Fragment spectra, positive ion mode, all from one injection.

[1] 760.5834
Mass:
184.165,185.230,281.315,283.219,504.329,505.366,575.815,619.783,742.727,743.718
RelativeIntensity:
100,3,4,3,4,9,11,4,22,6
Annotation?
Ion formula probably C42H83NO8P+. Much of the strong signal is not assigned to this ion. Retention time: 37.3 min.

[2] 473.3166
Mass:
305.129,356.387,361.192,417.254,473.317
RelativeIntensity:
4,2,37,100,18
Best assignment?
Precursor loses C4H8 to 417.254. Fragment formulas: 417.254 C25H38O3P+, 361.192 C21H30O3P+. Ion C29H46O3P+, likely [M+H]+ of C29H45O3P; structure open. Class: Benzene and substituted derivatives. Retention time: 37.2 min.
Ranked candidates for C29H45O3P [M+H]+: CC(C)(C)c1ccc(OP(C)(=O)Oc2ccc(C(C)(C)C)cc2C(C)(C)C)c(C(C)(C)C)c1 (30%); bis(2,4-ditert-butylphenyl) methyl phosphite, COP(Oc1ccc(C(C)(C)C)cc1C(C)(C)C)Oc1ccc(C(C)(C)C)cc1C(C)(C)C (11%); Cc1cc(C(C)(C)C)c(OP(O)Oc2ccc(C(C)(C)C)cc2C(C)(C)C)c(C(C)(C)C)c1 (4%); Cc1cc(C(C)(C)C)cc(C(C)(C)C)c1OP(O)Oc1ccc(C(C)(C)C)cc1C(C)(C)C (3%); not listed (52%)

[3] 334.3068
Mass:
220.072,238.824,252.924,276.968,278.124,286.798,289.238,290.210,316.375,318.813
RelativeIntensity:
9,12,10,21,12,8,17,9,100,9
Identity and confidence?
Ion formula probably C22H40NO+. A better scan would help confirm this. Much of the strong signal is not assigned to this ion. Retention time: 36.7 min.

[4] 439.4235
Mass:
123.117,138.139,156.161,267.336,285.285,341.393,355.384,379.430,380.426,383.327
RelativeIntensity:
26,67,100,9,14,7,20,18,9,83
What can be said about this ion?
Tentatively CCCCCCCCCCCCCCCCCC(=O)NC1CC(C)(C)N(O)C(C)(C)C1 or a related isomer (C27H54N2O2, [M+H]+). Class: Fatty Acyls. A better scan would help confirm this. Retention time: 37.0 min.
Ranked candidates for C27H54N2O2 [M+H]+: CCCCCCCCCCCCCCCCCC(=O)NC1CC(C)(C)N(O)C(C)(C)C1 (58%); not listed (42%)

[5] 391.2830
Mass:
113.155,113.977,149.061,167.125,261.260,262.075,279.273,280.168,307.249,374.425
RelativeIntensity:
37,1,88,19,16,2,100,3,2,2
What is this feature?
Ion formula probably C24H39O4+. Much of the strong signal is not assigned to this ion. Retention time: 36.8 min.

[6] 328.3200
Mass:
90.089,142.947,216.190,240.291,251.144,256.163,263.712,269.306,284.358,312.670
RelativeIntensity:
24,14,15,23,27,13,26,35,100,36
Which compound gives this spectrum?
Ion formula C20H42NO2+; adduct and structure open. Much of the strong signal is not assigned to this ion. Retention time: 37.1 min.

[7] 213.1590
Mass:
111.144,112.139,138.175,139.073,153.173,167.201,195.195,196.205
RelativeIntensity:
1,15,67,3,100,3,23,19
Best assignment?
Ion formula C11H21N2O2+; adduct and structure open. A better scan would help confirm this. Much of the strong signal is not assigned to this ion. Retention time: 37.6 min.

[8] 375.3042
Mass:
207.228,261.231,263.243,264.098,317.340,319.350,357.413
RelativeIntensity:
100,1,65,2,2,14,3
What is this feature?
Ion formula probably C28H39+. A better scan would help confirm this. Much of the strong signal is not assigned to this ion. Retention time: 37.3 min.

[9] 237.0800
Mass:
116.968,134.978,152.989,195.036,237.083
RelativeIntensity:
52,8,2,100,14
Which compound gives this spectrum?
Likely calcium adduct ion: CaC8H21O3S+. Retention time: 37.4 min.

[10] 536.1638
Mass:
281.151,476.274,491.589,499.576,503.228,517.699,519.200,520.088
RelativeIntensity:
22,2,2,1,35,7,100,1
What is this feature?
Reads as siloxane background ion. A better scan would help confirm this. Retention time: 37.5 min.

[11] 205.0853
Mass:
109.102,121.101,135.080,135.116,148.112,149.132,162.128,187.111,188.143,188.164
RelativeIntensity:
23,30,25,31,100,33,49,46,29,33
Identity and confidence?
Ion formula probably C12H13O3+. This spectrum alone may not be enough to confirm it. Retention time: 37.5 min.

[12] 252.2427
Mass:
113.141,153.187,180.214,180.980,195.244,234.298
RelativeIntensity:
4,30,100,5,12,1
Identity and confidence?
Ion formula C15H30N3+; adduct and structure open. A better scan would help confirm this. Much of the strong signal is not assigned to this ion. Retention time: 37.4 min.

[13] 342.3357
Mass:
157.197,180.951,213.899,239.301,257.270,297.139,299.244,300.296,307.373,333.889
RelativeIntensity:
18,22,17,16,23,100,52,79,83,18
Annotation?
Ion formula C21H44NO2+; adduct and structure open. A better scan would help confirm this. Much of the strong signal is not assigned to this ion. Retention time: 37.0 min.

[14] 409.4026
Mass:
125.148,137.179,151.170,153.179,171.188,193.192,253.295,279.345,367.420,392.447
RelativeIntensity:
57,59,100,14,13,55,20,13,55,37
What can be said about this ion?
Ion formula C27H53O2+; adduct and structure open. A better scan would help confirm this. Much of the strong signal is not assigned to this ion. Retention time: 37.0 min.

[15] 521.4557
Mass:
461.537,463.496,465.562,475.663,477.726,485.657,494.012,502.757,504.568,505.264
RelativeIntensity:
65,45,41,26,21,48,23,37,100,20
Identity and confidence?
Ion formula C33H61O4+; adduct and structure open. A better scan would help confirm this. Retention time: 37.4 min.

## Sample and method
Species: Homo sapiens
MS platform: LTQ Orbitrap Velos
Method: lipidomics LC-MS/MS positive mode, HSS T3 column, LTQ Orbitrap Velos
Time: 36 h
Material: primary human airway epithelial cells
Treatment: icMERS-CoV infection
Data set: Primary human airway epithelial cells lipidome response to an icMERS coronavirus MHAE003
